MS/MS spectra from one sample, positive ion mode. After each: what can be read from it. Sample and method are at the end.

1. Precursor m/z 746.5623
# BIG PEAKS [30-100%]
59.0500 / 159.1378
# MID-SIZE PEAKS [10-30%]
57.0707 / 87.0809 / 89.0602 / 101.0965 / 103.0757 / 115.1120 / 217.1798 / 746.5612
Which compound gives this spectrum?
Ion C37H80NO13+, likely [M+NH4]+ of C37H76O13; structure open. Class: Organooxygen compounds. (p = 0.76). Retention 2.8 min.
Fragment ions: m/z 57.0707 C4H9+ | m/z 59.0500 C3H7O+ | m/z 87.0809 C5H11O+ | m/z 89.0602 C4H9O2+ | m/z 101.0965 C6H13O+ | m/z 103.0757 C5H11O2+ | m/z 115.1120 C7H15O+ | m/z 159.1378 C9H19O2+ | m/z 217.1798 C12H25O3+ | m/z 746.5612 C37H80NO13+ precursor

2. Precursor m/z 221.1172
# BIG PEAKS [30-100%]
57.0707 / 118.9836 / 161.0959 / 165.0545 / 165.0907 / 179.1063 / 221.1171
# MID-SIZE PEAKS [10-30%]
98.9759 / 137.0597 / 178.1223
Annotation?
Ion C13H17O3+, likely [M+H]+ of C13H16O3; structure open. (p = 0.72). Retention 2.6 min.
Fragment ions: m/z 57.0707 C4H9+ | m/z 137.0597 C8H9O2+ loss of C5H8O | m/z 161.0959 C11H13O+ loss of C2H4O2 | m/z 165.0545 C9H9O3+ loss of C4H8 | m/z 165.0907 C10H13O2+ loss of C3H4O | m/z 179.1063 C11H15O2+ loss of C2H2O | m/z 221.1171 C13H17O3+ precursor

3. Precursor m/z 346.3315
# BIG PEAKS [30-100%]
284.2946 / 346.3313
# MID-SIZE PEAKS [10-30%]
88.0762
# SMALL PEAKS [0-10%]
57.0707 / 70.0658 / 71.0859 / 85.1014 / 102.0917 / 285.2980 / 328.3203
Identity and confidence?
Ion formula C20H44NO3+; adduct and structure open. Retention 2.8 min.

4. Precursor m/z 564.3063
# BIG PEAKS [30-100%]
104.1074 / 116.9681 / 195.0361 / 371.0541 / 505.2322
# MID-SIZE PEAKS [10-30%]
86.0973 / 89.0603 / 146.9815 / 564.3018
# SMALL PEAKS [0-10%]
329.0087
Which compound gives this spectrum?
Likely the lipid LPC 20:5 (C28H48NO7P, [M+Na]+). (p = 0.80). Retention 2.7 min.
Fragment ions: m/z 86.0973 C5H12N+ | m/z 104.1074 C5H14NO+ | m/z 146.9815 C2H5NaO4P+ | m/z 564.3018 C28H48NNaO7P+ precursor

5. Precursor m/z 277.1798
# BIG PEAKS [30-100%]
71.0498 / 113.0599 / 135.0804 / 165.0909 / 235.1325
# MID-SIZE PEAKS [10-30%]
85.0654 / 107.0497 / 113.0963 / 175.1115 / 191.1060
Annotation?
Ion C17H25O3+, likely [M+H]+ of C17H24O3; structure open. (p = 0.78). Retention 2.6 min.
Fragment ions: m/z 71.0498 C4H7O+ | m/z 85.0654 C5H9O+ | m/z 107.0497 C7H7O+ | m/z 113.0599 C6H9O2+ | m/z 113.0963 C7H13O+ | m/z 135.0804 C9H11O+ | m/z 165.0909 C10H13O2+ | m/z 175.1115 C12H15O+

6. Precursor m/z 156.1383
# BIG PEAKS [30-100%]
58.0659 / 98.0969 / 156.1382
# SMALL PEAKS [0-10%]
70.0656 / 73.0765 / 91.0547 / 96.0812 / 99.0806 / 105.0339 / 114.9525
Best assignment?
[M+H]+ of C9H17NO; best candidate, uncertain: Triacetonamine, CC1(C)CC(=O)CC(C)(C)N1. (p = 0.66). Retention 2.9 min.
Chance of each structure for C9H17NO [M+H]+: Triacetonamine, CC1(C)CC(=O)CC(C)(C)N1 0.66 | not listed 0.34
Fragment ions: m/z 58.0659 C3H8N+ loss of C6H10O | m/z 96.0812 C6H10N+ loss of C3H8O | m/z 98.0969 C6H12N+ loss of C3H6O | m/z 156.1382 C9H18NO+ precursor

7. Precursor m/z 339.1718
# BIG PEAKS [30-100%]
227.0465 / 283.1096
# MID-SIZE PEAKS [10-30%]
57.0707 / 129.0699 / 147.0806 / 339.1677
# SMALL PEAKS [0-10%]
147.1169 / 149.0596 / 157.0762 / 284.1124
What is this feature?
Precursor loses C4H8 to 283.1096. Low-mass fragments fit 157.0762 C10H9N2+, 147.1169 C11H15+, 129.0699 C10H9+. No formula scored well. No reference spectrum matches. Retention 2.8 min.

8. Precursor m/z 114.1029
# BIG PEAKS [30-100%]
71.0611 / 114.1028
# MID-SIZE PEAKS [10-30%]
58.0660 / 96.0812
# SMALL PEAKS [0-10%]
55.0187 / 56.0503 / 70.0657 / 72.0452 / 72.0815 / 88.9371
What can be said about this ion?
Ion C5H12N3+, likely [M+H]+ of C5H11N3; structure open. (p = 0.73). Retention 2.7 min.
Fragment ions: m/z 56.0503 C3H6N+ loss of C2H6N2 | m/z 58.0660 C3H8N+ loss of C2H4N2 | m/z 70.0657 C4H8N+ loss of CH4N2 | m/z 71.0611 C3H7N2+ loss of C2H5N | m/z 72.0815 C4H10N+ loss of CH2N2 | m/z 114.1028 C5H12N3+ precursor

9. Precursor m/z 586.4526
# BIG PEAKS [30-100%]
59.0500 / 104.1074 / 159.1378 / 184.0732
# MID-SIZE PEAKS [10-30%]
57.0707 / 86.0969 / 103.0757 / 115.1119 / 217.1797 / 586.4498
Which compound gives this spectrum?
Low-mass fragments fit 115.1119 C7H15O+, 104.1074 C5H14NO+, 103.0757 C5H11O2+, 86.0969 C5H12N+. Possible markers: 104.1074 (choline). No formula scored well. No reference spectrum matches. Retention 2.6 min.

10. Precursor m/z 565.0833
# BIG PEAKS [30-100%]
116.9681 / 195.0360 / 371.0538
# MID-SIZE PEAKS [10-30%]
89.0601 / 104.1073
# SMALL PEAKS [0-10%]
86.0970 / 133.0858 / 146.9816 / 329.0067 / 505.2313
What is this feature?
Low-mass fragments fit 104.1073 C5H14NO+, 89.0601 C4H9O2+, 86.0970 C5H12N+. Possible markers: 104.1073 (choline), 89.0601 (polyethylene glycol unit). No formula scored well. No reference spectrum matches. Retention 2.7 min.

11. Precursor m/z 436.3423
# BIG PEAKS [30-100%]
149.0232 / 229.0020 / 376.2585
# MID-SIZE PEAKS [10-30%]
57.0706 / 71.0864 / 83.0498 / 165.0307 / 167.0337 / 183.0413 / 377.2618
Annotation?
Ion C26H46NO4+, likely [M+NH4]+ of C26H42O4; structure open. Class: Benzene and substituted derivatives. (p = 0.89). Retention 2.7 min.
Fragment ions: m/z 57.0706 C4H9+ | m/z 71.0864 C5H11+ | m/z 83.0498 C5H7O+ | m/z 149.0232 C8H5O3+ | m/z 167.0337 C8H7O4+

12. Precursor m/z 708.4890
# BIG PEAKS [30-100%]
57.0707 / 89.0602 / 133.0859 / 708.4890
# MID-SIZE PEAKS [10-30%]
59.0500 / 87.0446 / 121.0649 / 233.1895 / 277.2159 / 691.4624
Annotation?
[M+NH4]+ of C36H66O12; best candidate, uncertain: Octoxynol-11, CC(C)(C)CC(C)(C)c1ccc(OCCOCCOCCOCCOCCOCCOCCOCCOCCOCCOCCO)cc1. Class: Benzene and substituted derivatives. (p = 0.63). Retention 2.8 min.
Chance of each structure for C36H66O12 [M+NH4]+: Octoxynol-11, CC(C)(C)CC(C)(C)c1ccc(OCCOCCOCCOCCOCCOCCOCCOCCOCCOCCOCCO)cc1 0.63 | CCCCCCCCc1ccc(OCCOCCOCCOCCOCCOCCOCCOCCOCCOCCOCCO)cc1 0.03 | not listed 0.34
Fragment ions: m/z 57.0707 C4H9+ | m/z 59.0500 C3H7O+ | m/z 87.0446 C4H7O2+ | m/z 89.0602 C4H9O2+ | m/z 121.0649 C8H9O+ | m/z 133.0859 C6H13O3+ | m/z 708.4890 C36H70NO12+ precursor

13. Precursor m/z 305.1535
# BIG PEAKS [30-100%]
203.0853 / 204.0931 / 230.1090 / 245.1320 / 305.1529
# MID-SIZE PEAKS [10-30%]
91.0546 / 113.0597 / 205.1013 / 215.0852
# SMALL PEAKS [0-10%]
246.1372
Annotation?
Best ion formula, uncertain: C21H21O2+. (p = 0.80). Retention 2.6 min.
Chance of each structure for C21H20O2 [M+H]+: 3-[4-(4-cyclopropylphenyl)phenyl]hex-4-ynoic acid, CC#CC(CC(=O)O)c1ccc(-c2ccc(C3CC3)cc2)cc1 0.14 | C=CCC12CC(OC(C)=O)C(c3ccccc31)c1ccccc12 0.03 | not listed 0.83
Fragment ions: m/z 91.0546 C7H7+ | m/z 113.0597 C6H9O2+ | m/z 203.0853 C16H11+ | m/z 204.0931 C16H12+• | m/z 205.1013 C16H13+ | m/z 215.0852 C17H11+ loss of C4H10O2 | m/z 230.1090 C18H14+• | m/z 305.1529 C21H21O2+ precursor

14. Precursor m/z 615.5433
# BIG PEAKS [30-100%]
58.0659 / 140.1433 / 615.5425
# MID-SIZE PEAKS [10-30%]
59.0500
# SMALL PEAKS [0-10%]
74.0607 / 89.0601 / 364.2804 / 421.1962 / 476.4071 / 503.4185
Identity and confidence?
Low-mass fragments fit 140.1433 C9H18N+, 89.0601 C4H9O2+, 74.0607 C3H8NO+. No formula scored well. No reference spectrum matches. Retention 2.6 min.

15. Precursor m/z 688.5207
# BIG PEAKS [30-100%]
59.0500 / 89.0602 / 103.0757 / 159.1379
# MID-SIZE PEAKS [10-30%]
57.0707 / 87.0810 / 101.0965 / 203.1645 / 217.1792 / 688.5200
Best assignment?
Ion C34H74NO12+, likely [M+NH4]+ of C34H70O12; structure open. Class: Organooxygen compounds. (p = 0.88). Retention 2.6 min.
Fragment ions: m/z 57.0707 C4H9+ | m/z 59.0500 C3H7O+ | m/z 87.0810 C5H11O+ | m/z 89.0602 C4H9O2+ | m/z 101.0965 C6H13O+ | m/z 103.0757 C5H11O2+ | m/z 159.1379 C9H19O2+ | m/z 203.1645 C11H23O3+ | m/z 688.5200 C34H74NO12+ precursor

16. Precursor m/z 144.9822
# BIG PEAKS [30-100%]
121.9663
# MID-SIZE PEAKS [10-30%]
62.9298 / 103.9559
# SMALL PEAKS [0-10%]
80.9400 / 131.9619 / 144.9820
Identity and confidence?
Reads as inorganic or metal-containing ion. (p = 0.80). Retention 2.8 min.

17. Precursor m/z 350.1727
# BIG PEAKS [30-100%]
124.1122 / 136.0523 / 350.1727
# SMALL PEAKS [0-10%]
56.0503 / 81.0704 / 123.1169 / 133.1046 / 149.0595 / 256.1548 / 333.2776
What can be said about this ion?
Low-mass fragments fit 124.1122 C8H14N+, 123.1169 C9H15+, 81.0704 C6H9+. Formula candidates: C15H29NO6P+, score 0.12. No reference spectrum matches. Retention 2.7 min.

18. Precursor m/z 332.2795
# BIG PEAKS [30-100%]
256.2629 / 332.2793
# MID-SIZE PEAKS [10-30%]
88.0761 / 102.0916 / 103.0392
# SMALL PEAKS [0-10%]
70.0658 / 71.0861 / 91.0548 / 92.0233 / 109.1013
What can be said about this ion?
Best ion formula, uncertain: C18H38NO4+. Retention 2.6 min.

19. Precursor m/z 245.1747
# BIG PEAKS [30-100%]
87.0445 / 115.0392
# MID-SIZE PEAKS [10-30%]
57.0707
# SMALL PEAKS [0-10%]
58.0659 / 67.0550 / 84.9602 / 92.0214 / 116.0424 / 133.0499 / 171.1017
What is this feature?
Ion C13H25O4+, likely [M+H]+ of C13H24O4; structure open. Class: Fatty Acyls. (p = 0.81). Retention 2.8 min.
Fragment ions: m/z 57.0707 C4H9+ | m/z 87.0445 C4H7O2+ | m/z 115.0392 C5H7O3+ | m/z 133.0499 C5H9O4+ | m/z 171.1017 C9H15O3+ loss of C4H10O

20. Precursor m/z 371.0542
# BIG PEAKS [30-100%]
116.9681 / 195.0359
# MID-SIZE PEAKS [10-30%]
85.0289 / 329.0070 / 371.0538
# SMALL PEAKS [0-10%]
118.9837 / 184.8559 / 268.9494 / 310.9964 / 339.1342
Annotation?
Reads as metal adduct ion. (p = 0.78). Retention 2.7 min.

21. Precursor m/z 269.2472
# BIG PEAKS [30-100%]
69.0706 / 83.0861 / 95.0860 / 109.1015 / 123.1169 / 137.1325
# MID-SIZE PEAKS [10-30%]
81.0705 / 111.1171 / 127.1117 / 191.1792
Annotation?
Ion C17H33O2+, likely [M+H]+ of C17H32O2; structure open. (p = 0.86). Retention 2.8 min.
Chance of each structure for C17H32O2 [M+H]+: CC(O)CC1C(C)(O)CCC2C(C)(C)CCCC21C 0.16 | not listed 0.84
Fragment ions: m/z 69.0706 C5H9+ | m/z 81.0705 C6H9+ | m/z 83.0861 C6H11+ | m/z 95.0860 C7H11+ | m/z 109.1015 C8H13+ | m/z 111.1171 C8H15+ | m/z 123.1169 C9H15+ | m/z 127.1117 C8H15O+ | m/z 137.1325 C10H17+ | m/z 191.1792 C14H23+ loss of C3H10O2

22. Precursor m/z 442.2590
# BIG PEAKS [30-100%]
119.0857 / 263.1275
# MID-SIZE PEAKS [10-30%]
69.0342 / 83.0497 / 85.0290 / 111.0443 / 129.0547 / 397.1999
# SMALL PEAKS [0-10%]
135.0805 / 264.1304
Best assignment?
Best ion formula, uncertain: C26H36NO5+. This ion alone may not settle the call. (p = 0.59). Retention 2.7 min.
Fragment ions: m/z 69.0342 C4H5O+ | m/z 83.0497 C5H7O+ | m/z 85.0290 C4H5O2+ | m/z 111.0443 C6H7O2+ | m/z 119.0857 C9H11+ | m/z 129.0547 C6H9O3+ | m/z 135.0805 C9H11O+

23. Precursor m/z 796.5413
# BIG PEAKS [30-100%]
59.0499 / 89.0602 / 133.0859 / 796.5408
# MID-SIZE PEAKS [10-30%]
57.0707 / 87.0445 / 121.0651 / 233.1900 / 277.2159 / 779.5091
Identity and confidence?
[M+NH4]+ of C40H74O14; best candidate, uncertain: Triton X-100.13, CC(C)(C)CC(C)(C)c1ccc(OCCOCCOCCOCCOCCOCCOCCOCCOCCOCCOCCOCCOCCO)cc1. (p = 0.54). Retention 2.7 min.
Chance of each structure for C40H74O14 [M+NH4]+: Triton X-100.13, CC(C)(C)CC(C)(C)c1ccc(OCCOCCOCCOCCOCCOCCOCCOCCOCCOCCOCCOCCOCCO)cc1 0.54 | CCCCCCCCc1ccc(OCCOCCOCCOCCOCCOCCOCCOCCOCCOCCOCCOCCOCCO)cc1 0.16 | not listed 0.30
Fragment ions: m/z 57.0707 C4H9+ | m/z 59.0499 C3H7O+ | m/z 87.0445 C4H7O2+ | m/z 89.0602 C4H9O2+ | m/z 121.0651 C8H9O+ | m/z 133.0859 C6H13O3+ | m/z 233.1900 C16H25O+ | m/z 796.5408 C40H78NO14+ precursor

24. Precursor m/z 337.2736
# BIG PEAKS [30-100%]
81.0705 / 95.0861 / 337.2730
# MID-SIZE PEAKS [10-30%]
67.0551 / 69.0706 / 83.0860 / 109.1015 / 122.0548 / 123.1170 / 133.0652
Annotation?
Likely the lipid MG 18:2 (C21H38O4, [M+H-H2O]+). (p = 0.88). Retention 2.8 min.
Fragment ions: m/z 67.0551 C5H7+ | m/z 69.0706 C5H9+ | m/z 81.0705 C6H9+ | m/z 83.0860 C6H11+ | m/z 95.0861 C7H11+ | m/z 109.1015 C8H13+ | m/z 123.1170 C9H15+ | m/z 133.0652 C9H9O+ | m/z 337.2730 C21H37O3+ precursor

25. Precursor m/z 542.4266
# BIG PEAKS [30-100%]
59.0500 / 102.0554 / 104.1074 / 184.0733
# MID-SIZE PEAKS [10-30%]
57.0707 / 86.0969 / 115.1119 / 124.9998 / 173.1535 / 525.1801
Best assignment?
Low-mass fragments fit 115.1119 C7H15O+, 104.1074 C5H14NO+, 102.0554 C4H8NO2+, 86.0969 C5H12N+. Possible markers: 104.1074 (choline). No formula scored well. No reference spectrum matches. Retention 2.8 min.

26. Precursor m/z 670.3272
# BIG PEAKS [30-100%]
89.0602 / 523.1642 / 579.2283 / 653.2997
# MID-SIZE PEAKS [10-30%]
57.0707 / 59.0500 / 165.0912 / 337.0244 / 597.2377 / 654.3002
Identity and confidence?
Low-mass fragments fit 89.0602 C4H9O2+. Possible markers: 89.0602 (polyethylene glycol unit). No formula scored well. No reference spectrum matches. Retention 2.8 min.

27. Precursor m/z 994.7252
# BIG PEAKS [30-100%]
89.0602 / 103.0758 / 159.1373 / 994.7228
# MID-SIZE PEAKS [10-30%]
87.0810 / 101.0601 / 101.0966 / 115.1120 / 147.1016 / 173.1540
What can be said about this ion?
Best ion formula, uncertain: C49H104NO18+. (p = 0.52). Retention 2.8 min.
Fragment ions: m/z 87.0810 C5H11O+ | m/z 89.0602 C4H9O2+ | m/z 101.0601 C5H9O2+ | m/z 101.0966 C6H13O+ | m/z 103.0758 C5H11O2+ | m/z 115.1120 C7H15O+ | m/z 147.1016 C7H15O3+ | m/z 173.1540 C10H21O2+ | m/z 994.7228 C49H104NO18+ precursor

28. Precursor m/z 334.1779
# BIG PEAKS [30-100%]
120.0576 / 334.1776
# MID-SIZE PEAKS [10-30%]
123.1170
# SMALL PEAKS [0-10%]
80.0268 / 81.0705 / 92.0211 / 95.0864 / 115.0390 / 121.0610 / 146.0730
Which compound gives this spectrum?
Ion C16H29ClNO4+, likely [M+H]+ of C16H28ClNO4; structure open. (p = 0.77). Retention 2.8 min.
Chance of each structure for C16H28ClNO4 [M+H]+: CC1(C)CC(OC(=O)CCCC(=O)O)CC(C)(C)N1CCCl (in silico) 0.14 | not listed 0.86
Fragment ions: m/z 81.0705 C6H9+ | m/z 120.0576 C5H11ClN+ | m/z 123.1170 C9H15+ | m/z 334.1776 C16H29ClNO4+ precursor

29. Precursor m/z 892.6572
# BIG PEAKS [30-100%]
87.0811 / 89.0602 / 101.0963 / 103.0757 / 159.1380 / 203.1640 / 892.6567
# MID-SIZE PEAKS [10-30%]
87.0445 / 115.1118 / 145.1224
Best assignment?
Low-mass fragments fit 159.1380 C9H19O2+, 145.1224 C8H17O2+, 115.1118 C7H15O+, 103.0757 C5H11O2+, 101.0963 C6H13O+, 89.0602 C4H9O2+, 87.0811 C5H11O+, 87.0445 C4H7O2+. Possible markers: 89.0602 (polyethylene glycol unit). No formula scored well. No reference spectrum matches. Retention 2.7 min.

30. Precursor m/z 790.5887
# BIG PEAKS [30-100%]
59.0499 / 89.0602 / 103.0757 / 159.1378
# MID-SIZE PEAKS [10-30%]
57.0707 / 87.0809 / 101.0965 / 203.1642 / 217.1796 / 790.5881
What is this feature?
Ion C39H84NO14+, likely [M+NH4]+ of C39H80O14; structure open. Class: Organooxygen compounds. (p = 0.79). Retention 2.7 min.
Fragment ions: m/z 57.0707 C4H9+ | m/z 59.0499 C3H7O+ | m/z 87.0809 C5H11O+ | m/z 89.0602 C4H9O2+ | m/z 101.0965 C6H13O+ | m/z 103.0757 C5H11O2+ | m/z 159.1378 C9H19O2+ | m/z 203.1642 C11H23O3+ | m/z 217.1796 C12H25O3+ | m/z 790.5881 C39H84NO14+ precursor

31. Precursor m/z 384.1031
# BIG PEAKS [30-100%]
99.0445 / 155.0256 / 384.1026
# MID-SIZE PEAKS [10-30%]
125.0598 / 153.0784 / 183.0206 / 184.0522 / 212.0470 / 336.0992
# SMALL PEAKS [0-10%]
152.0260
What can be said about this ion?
Ion C18H23ClNO4S+, likely [M+H]+ of C18H22ClNO4S; structure open. Class: Carboxylic acids and derivatives. (p = 0.87). Retention 2.6 min.
Fragment ions: m/z 99.0445 C5H7O2+ | m/z 125.0598 C7H9O2+ | m/z 152.0260 C8H7ClN+ | m/z 153.0784 C8H11NO2+• | m/z 155.0256 C8H8ClO+ | m/z 183.0206 C9H8ClO2+ | m/z 184.0522 C9H11ClNO+ | m/z 212.0470 C10H11ClNO2+ | m/z 384.1026 C18H23ClNO4S+ precursor

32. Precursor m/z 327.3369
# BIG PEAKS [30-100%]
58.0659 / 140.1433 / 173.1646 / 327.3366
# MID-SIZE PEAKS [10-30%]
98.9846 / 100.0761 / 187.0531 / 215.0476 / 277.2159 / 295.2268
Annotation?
Low-mass fragments fit 140.1433 C9H18N+, 100.0761 C5H10NO+. No formula scored well. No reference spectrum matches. Retention 2.8 min.

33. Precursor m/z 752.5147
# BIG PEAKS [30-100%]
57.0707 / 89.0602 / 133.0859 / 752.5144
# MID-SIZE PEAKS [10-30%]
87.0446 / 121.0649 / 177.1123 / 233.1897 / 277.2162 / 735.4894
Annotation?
[M+NH4]+ of C38H70O13; best candidate, uncertain: CC(C)(C)CC(C)(C)c1ccc(OCCOCCOCCOCCOCCOCCOCCOCCOCCOCCOCCOCCO)cc1. (p = 0.57). Retention 2.7 min.
Chance of each structure for C38H70O13 [M+NH4]+: CC(C)(C)CC(C)(C)c1ccc(OCCOCCOCCOCCOCCOCCOCCOCCOCCOCCOCCOCCO)cc1 0.57 | CCCCCCCCc1ccc(OCCOCCOCCOCCOCCOCCOCCOCCOCCOCCOCCOCCO)cc1 0.08 | not listed 0.35
Fragment ions: m/z 57.0707 C4H9+ | m/z 87.0446 C4H7O2+ | m/z 89.0602 C4H9O2+ | m/z 121.0649 C8H9O+ | m/z 133.0859 C6H13O3+ | m/z 177.1123 C8H17O4+ | m/z 277.2162 C18H29O2+ | m/z 735.4894 C38H71O13+ loss of NH3 | m/z 752.5144 C38H74NO13+ precursor

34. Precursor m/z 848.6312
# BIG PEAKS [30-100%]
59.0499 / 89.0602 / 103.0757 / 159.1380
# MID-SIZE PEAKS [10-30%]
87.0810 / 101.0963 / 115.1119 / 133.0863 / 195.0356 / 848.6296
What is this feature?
Ion C42H90NO15+, likely [M+NH4]+ of C42H86O15; structure open. Class: Organooxygen compounds. (p = 0.78). Retention 2.8 min.
Fragment ions: m/z 59.0499 C3H7O+ | m/z 87.0810 C5H11O+ | m/z 89.0602 C4H9O2+ | m/z 101.0963 C6H13O+ | m/z 103.0757 C5H11O2+ | m/z 115.1119 C7H15O+ | m/z 133.0863 C6H13O3+ | m/z 159.1380 C9H19O2+ | m/z 848.6296 C42H90NO15+ precursor

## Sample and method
Organism or sample type: Homo sapiens
Mass spectrometer: Q-Exactive MS
Study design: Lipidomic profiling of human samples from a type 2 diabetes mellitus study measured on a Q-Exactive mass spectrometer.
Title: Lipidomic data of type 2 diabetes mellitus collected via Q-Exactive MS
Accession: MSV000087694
